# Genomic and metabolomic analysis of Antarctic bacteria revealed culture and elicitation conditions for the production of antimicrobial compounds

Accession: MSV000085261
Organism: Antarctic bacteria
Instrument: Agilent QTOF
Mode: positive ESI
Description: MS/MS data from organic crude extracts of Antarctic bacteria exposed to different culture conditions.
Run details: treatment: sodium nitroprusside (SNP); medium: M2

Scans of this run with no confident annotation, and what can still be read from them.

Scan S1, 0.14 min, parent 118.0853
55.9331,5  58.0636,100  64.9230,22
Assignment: Losses from the precursor: C2H4O2 to 58.0636. The ion is C5H12NO2+. (p = 0.98)

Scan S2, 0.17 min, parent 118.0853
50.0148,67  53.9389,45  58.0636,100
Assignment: Losses from the precursor: C2H4O2 to 58.0636. Ion formula probably C5H12NO2+. (p = 0.89)

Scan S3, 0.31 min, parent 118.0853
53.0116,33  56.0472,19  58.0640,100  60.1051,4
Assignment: Losses from the precursor: C2H4O2 to 58.0640. The ion is C5H12NO2+. (p = 0.98)

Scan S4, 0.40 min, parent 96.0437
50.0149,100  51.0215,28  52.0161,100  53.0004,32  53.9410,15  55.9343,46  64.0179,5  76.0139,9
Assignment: Losses from the precursor: CH3NO to 51.0215. The ion is C5H6NO+. A better scan would help confirm this. (p = 0.98)

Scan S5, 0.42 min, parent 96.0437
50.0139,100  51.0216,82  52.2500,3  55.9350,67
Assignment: Losses from the precursor: CH3NO to 51.0216. Ion formula probably C5H6NO+. (p = 0.65)

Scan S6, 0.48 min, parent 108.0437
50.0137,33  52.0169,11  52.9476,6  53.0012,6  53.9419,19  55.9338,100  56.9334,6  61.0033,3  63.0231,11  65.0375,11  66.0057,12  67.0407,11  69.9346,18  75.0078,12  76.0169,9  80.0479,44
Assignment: Losses from the precursor: CO to 80.0479, HNCO to 65.0375, CH3NO to 63.0231. Fragment formulas: 80.0479 C5H6N+, 65.0375 C5H5+, 63.0231 C5H3+, 53.0012 C3HO+. Ion formula probably C6H6NO+. Much of the strong signal is not assigned to this ion.

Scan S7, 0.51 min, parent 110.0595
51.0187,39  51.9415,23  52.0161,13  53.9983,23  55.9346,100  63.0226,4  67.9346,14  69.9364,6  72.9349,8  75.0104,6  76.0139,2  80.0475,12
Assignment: Losses from the precursor: C4H8 to 53.9983. The ion is C6H8NO+. A better scan would help confirm this. Much of the strong signal is not assigned to this ion.

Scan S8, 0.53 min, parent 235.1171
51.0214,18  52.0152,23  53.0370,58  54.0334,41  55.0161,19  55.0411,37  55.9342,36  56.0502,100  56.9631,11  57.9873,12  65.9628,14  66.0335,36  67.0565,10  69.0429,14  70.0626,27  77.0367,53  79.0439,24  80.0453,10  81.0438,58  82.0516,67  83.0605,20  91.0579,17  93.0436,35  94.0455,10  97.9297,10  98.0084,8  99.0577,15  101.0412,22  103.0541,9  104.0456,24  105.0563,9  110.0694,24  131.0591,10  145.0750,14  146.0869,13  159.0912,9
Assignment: Tentatively Cyclo(his-pro), O=C1C(Cc2cnc[nH]2)N=C(O)C2CCCN12 or a related isomer (C11H14N4O2, [M+H]+). A better scan would help confirm this. (p = 0.64).
Chance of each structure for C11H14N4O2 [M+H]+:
- Cyclo(his-pro), O=C1C(Cc2cnc[nH]2)N=C(O)C2CCCN12: 32%
- something else: 68%

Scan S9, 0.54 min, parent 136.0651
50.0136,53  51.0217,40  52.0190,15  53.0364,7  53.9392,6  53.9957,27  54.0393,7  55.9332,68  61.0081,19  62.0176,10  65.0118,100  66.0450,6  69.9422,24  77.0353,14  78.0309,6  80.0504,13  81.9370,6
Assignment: Low-mass fragments fit 80.0504 C5H6N+. Formula: undetermined. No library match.

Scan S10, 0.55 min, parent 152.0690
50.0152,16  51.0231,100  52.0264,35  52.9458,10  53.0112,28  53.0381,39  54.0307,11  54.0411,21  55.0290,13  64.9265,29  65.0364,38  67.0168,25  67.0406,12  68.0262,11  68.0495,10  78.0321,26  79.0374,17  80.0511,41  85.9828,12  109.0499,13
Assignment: Ion formula probably C8H10NO2+. Much of the strong signal is not assigned to this ion.

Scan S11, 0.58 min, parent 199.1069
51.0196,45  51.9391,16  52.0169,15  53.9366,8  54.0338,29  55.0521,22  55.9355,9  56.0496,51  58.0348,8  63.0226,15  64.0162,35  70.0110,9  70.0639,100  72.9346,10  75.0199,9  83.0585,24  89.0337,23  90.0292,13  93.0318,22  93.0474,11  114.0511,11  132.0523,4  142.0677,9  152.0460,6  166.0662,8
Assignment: Losses from the precursor: C5H7NO3 to 70.0639. C9H15N2O3+; most likely C9H14N2O3 as [M+H]+. No structure assigned. (p = 0.83)

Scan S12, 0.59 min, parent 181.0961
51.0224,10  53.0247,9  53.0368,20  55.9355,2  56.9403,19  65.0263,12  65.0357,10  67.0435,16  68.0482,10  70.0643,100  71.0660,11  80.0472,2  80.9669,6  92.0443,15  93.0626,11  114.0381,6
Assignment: Assigned ions: 70.0643 C4H8N+, 53.0368 C4H5+. Ion formula probably C9H13N2O2+. (p = 0.77)

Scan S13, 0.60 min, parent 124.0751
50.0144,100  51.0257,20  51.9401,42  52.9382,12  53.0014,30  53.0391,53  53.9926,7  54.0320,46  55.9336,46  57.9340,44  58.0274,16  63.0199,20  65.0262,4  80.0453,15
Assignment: Fragment formulas: 54.0320 C3H4N+, 53.0391 C4H5+, 53.0014 C3HO+. Ion formula probably C7H10NO+. (p = 0.75)

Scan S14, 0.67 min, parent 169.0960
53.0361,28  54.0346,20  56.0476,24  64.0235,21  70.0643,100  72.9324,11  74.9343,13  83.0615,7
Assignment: C8H13N2O2+; most likely C8H12N2O2 as [M+H]+. No structure assigned. (p = 0.87)

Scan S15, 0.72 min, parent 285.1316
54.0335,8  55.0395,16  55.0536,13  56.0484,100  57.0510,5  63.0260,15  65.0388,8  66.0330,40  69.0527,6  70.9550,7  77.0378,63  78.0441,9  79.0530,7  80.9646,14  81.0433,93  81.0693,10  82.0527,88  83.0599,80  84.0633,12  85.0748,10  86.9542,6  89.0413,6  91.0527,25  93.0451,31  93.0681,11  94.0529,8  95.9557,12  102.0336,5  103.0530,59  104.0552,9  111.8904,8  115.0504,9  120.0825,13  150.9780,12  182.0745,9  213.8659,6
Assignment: Losses from the precursor: C8H13NO5 to 82.0527. Low-mass fragments fit 85.0748 C4H9N2+, 56.0484 C3H6N+, 55.0536 C4H7+. Formula: undetermined. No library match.

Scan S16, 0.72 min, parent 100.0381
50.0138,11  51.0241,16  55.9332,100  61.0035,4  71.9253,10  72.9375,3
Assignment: The ion is C4H6NO2+. A better scan would help confirm this. Much of the strong signal is not assigned to this ion.
